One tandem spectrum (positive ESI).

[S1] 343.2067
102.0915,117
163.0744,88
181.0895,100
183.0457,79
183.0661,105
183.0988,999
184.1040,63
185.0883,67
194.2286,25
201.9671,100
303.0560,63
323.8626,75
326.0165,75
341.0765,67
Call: Composition C16H32NaO6+; not identified further. This scan alone may not settle the call. Confidence 0.94. Retention 82 s.
Annotated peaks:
  183.0988: C8H16NaO3+

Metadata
Instrument: maXis
Method: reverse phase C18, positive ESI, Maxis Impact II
Run type: blank
Dataset: Lululemon clothes study
Tags: clothes, beauty
